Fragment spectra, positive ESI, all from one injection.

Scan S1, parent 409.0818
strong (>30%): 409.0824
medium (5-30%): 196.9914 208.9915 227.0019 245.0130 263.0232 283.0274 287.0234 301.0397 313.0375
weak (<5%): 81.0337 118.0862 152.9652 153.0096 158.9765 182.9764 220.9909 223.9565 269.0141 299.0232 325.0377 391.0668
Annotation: Probably not a sample metabolite as such: iron adduct ion, FeC17H23NO7+. (p = 0.57). RT 1.9 min.

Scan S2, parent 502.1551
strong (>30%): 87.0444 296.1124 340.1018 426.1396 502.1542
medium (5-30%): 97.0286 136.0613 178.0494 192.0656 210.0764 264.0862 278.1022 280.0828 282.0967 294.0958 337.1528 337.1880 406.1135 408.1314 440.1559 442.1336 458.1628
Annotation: Ion formula probably C21H28NO13+. Another ion of the same compound would help confirm this. (p = 0.73). RT 1.9 min.
Assigned peaks: 502.1542 = precursor | 442.1336 = C19H24NO11+ loss of C2H4O2 | 440.1559 = C20H26NO10+ loss of CH2O3 | 426.1396 = C19H24NO10+ loss of C2H4O3 | 406.1135 = C19H20NO9+ loss of C2H8O4 | 340.1018 = C15H18NO8+ | 337.1528 = C17H23NO6+• | 296.1124 = C14H18NO6+ | 294.0958 = C14H16NO6+ | 282.0967 = C13H16NO6+ | 278.1022 = C14H16NO5+ | 264.0862 = C13H14NO5+ | 210.0764 = C10H12NO4+ | 192.0656 = C10H10NO3+ | 178.0494 = C9H8NO3+ | 97.0286 = C5H5O2+ | 87.0444 = C4H7O2+

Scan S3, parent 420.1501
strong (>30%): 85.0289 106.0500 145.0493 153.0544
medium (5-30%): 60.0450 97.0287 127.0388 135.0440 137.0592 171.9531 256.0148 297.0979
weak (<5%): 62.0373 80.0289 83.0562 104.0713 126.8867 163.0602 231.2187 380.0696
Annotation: Ion formula probably C17H26NO11+. (p = 0.74). RT 1.9 min.
Assigned peaks: 163.0602 = C6H11O5+ | 153.0544 = C8H9O3+ | 145.0493 = C6H9O4+ | 137.0592 = C8H9O2+ | 135.0440 = C8H7O2+ | 127.0388 = C6H7O3+ | 97.0287 = C5H5O2+ | 85.0289 = C4H5O2+

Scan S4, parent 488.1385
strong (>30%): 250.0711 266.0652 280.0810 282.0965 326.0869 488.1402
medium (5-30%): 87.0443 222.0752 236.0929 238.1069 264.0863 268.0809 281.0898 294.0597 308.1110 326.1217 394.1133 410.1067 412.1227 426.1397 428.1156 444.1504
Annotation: Losses from the precursor: C6H10O5 to 326.0869. Formula candidates: C20H26NO13+ (score 0.84, explains 94%). If C20H26NO13+: peaks explained: 444.1504 C19H26NO11+, 426.1397 C19H24NO10+, 412.1227 C18H22NO10+, 410.1067 C18H20NO10+, 394.1133 C18H20NO9+, 326.1217 C15H20NO7+, 326.0869 C14H16NO8+, 294.0597 C13H12NO7+, 282.0965 C13H16NO6+, 280.0810 C13H14NO6+, 268.0809 C12H14NO6+, 266.0652 C12H12NO6+, 264.0863 C13H14NO5+, 250.0711 C12H12NO5+, 238.1069 C12H16NO4+, 222.0752 C11H12NO4+, 87.0443 C4H7O2+. RT 1.9 min.

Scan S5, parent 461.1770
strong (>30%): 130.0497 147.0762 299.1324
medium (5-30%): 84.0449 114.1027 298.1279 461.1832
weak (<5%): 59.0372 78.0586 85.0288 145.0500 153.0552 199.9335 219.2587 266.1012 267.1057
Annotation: By mass alone: 147.0762 C5H11N2O3+, 130.0497 C5H8NO3+, 114.1027 C5H12N3+. RT 1.9 min.

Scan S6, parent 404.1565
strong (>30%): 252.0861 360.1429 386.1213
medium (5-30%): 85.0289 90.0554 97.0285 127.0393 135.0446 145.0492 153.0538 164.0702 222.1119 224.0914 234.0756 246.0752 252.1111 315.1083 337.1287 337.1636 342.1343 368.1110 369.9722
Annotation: By mass alone: 127.0393 C6H7O3+, 97.0285 C5H5O2+, 90.0554 C3H8NO2+, 85.0289 C4H5O2+. RT 1.9 min.

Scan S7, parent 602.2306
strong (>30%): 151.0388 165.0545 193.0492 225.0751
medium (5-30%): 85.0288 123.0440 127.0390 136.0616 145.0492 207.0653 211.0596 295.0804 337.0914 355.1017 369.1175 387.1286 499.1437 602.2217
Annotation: By mass alone: 136.0616 C5H6N5+, 127.0390 C6H7O3+, 123.0440 C7H7O2+, 85.0288 C4H5O2+. Formula candidates: C24H36N5O13+ (score 0.20, explains 100%). RT 1.9 min.

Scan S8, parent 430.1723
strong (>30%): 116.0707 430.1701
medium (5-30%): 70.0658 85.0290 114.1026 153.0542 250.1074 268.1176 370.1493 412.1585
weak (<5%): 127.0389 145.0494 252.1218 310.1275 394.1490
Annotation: Formula candidates: C20H24N5O6+ (score 0.51, explains 74%). If right, neutral C20H23N5O6, [M+H]+. If C20H24N5O6+: main product ions: 394.1490 C20H20N5O4+, 370.1493 C18H20N5O4+, 310.1275 C15H20NO6+, 268.1176 C13H18NO5+, 252.1218 C13H18NO4+, 153.0542 C8H9O3+, 145.0494 C6H9O4+, 127.0389 C6H7O3+, 116.0707 C5H10NO2+, 114.1026 C5H12N3+, 85.0290 C4H5O2+, 70.0658 C4H8N+. RT 1.9 min.

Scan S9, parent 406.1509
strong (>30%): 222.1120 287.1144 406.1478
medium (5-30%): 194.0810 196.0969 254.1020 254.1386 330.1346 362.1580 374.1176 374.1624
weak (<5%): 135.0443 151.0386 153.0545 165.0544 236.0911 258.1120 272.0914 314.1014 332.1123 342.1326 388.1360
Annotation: By mass alone: 153.0545 C8H9O3+. Formula candidates: C20H24NO8+ (score 0.15, explains 82%). RT 1.9 min.

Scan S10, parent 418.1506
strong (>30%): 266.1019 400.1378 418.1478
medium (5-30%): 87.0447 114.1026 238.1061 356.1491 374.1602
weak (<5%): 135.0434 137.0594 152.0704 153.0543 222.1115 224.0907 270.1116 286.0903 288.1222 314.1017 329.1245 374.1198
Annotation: Likely formula C21H23NO8 ([M+H]+, ion C21H24NO8+). Class: Flavonoids. A better scan would help confirm this. (p = 0.72). RT 1.9 min.
Assigned peaks: 418.1478 = precursor | 400.1378 = C21H22NO7+ loss of H2O | 374.1602 = C20H24NO6+ loss of CO2 | 356.1491 = C20H22NO5+ loss of CH2O3 | 314.1017 = C17H16NO5+ | 288.1222 = C16H18NO4+ | 270.1116 = C16H16NO3+ | 266.1019 = C13H16NO5+ | 238.1061 = C12H16NO4+ | 224.0907 = C11H14NO4+ | 222.1115 = C12H16NO3+ | 153.0543 = C8H9O3+ | 152.0704 = C8H10NO2+ | 137.0594 = C8H9O2+ | 135.0434 = C8H7O2+ | 87.0447 = C4H7O2+

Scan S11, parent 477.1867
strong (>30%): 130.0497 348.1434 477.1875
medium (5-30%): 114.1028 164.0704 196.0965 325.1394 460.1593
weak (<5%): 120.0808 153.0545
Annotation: Losses from the precursor: C5H7NO3 to 348.1434. By mass alone: 130.0497 C5H8NO3+. RT 1.9 min.

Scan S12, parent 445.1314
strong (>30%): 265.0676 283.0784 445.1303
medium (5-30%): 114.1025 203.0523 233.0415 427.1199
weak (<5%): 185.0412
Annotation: [M+Na]+ of C17H26O12; a weak lead is Lamiide, COC(=O)C1=COC(OC2OC(CO)C(O)C(O)C2O)C2C1(O)CC(O)C2(C)O or something close to it. Class: Prenol lipids. (p = 0.65). RT 2.0 min.
Chance of each structure for C17H26O12 [M+Na]+: 6% COC(=O)C1=COC(OC2OC(CO)C(O)C(O)C2O)C2C(C)(O)CC(O)C12O | 5% Lamiide, COC(=O)C1=COC(OC2OC(CO)C(O)C(O)C2O)C2C1(O)CC(O)C2(C)O | 4% COC(=O)C1=COC(OC2OC(CO)C(O)C(O)C2O)C2C(C)C(O)C(O)C12O | 85% none of these
Assigned peaks: 445.1303 = precursor | 427.1199 = C17H24NaO11+ loss of H2O | 283.0784 = C11H16NaO7+ | 265.0676 = C11H14NaO6+ | 233.0415 = C10H10NaO5+ | 203.0523 = C6H12NaO6+ | 185.0412 = C6H10NaO5+

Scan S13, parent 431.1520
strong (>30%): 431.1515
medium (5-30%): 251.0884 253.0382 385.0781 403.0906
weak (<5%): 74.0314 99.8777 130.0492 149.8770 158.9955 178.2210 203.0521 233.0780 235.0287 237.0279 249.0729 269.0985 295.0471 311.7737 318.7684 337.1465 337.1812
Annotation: Likely formula C17H28O11 ([M+Na]+, ion C17H28NaO11+). RT 2.0 min.

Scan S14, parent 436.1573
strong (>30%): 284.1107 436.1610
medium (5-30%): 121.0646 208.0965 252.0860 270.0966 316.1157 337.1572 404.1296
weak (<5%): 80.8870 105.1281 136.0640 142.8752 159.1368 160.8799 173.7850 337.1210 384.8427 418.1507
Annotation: By mass alone: 121.0646 C8H9O+. Formula candidates: C17H30N3O6S2+ (score 0.10, explains 70%). RT 2.1 min.

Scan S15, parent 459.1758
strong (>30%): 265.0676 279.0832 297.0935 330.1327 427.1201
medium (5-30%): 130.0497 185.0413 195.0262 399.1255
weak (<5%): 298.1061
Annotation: Losses from the precursor: C5H7NO3 to 330.1327. By mass alone: 130.0497 C5H8NO3+. RT 2.1 min.

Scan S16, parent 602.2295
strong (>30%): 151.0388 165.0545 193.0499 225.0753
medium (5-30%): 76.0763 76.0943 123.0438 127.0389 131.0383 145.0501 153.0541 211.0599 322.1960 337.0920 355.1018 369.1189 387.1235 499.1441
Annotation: By mass alone: 153.0541 C8H9O3+, 127.0389 C6H7O3+, 123.0438 C7H7O2+. RT 2.3 min.

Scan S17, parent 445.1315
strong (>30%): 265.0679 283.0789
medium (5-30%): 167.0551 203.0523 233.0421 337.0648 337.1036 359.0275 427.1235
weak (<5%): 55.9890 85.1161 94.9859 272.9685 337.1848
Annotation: Losses from the precursor: C6H10O5 to 283.0789, C6H12O6 to 265.0679. RT 2.5 min.

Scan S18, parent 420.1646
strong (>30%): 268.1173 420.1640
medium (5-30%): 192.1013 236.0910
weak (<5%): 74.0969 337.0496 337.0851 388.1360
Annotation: Ion formula probably C21H26NO8+. (p = 0.64). RT 2.7 min.
Assigned peaks: 420.1640 = precursor | 268.1173 = C13H18NO5+ | 236.0910 = C12H14NO4+ | 192.1013 = C11H14NO2+ | 74.0969 = C4H12N+

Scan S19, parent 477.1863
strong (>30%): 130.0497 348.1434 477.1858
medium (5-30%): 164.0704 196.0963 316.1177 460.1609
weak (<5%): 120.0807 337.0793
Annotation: Losses from the precursor: C5H7NO3 to 348.1434. Formula candidates: C23H29N2O9+ (score 0.90, explains 96%). If C23H29N2O9+: fragment formulas: 460.1609 C23H26NO9+, 348.1434 C18H22NO6+, 316.1177 C17H18NO5+, 196.0963 C10H14NO3+, 164.0704 C9H10NO2+, 130.0497 C5H8NO3+, 120.0807 C8H10N+. RT 3.1 min.

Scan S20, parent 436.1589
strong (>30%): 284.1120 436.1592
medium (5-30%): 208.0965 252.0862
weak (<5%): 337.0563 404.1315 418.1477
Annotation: Formula candidates: C21H26NO9+ (score 0.87, explains 71%). If right, neutral C21H25NO9, [M+H]+. If C21H26NO9+: assigned ions: 418.1477 C21H24NO8+, 284.1120 C13H18NO6+, 252.0862 C12H14NO5+, 208.0965 C11H14NO3+. RT 3.2 min.

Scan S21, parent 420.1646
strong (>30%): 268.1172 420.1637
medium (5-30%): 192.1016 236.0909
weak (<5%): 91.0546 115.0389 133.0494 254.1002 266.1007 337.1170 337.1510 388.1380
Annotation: Ion formula probably C21H26NO8+. (p = 0.64). RT 3.3 min.
Assigned peaks: 420.1637 = precursor | 388.1380 = C20H22NO7+ loss of CH4O | 268.1172 = C13H18NO5+ | 236.0909 = C12H14NO4+ | 192.1016 = C11H14NO2+ | 133.0494 = C5H9O4+ | 115.0389 = C5H7O3+ | 91.0546 = C7H7+

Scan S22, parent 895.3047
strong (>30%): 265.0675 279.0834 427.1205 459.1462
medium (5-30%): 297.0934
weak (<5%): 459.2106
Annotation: Likely formula C18H28O12 ([2M+Na]+, ion C36H56NaO24+). Class: Prenol lipids. Another ion of the same compound would help confirm this. (p = 0.90). RT 3.4 min.
Assigned peaks: 459.2106 = C36H27+ | 459.1462 = C18H28NaO12+ | 427.1205 = C17H24NaO11+ | 297.0934 = C12H18NaO7+ | 279.0834 = C12H16NaO6+ | 265.0675 = C11H14NaO6+

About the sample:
Source: Olea europaea
Instrument: Orbitrap Fusion
Setting: botanical garden, adult live plants
Material: stem
Data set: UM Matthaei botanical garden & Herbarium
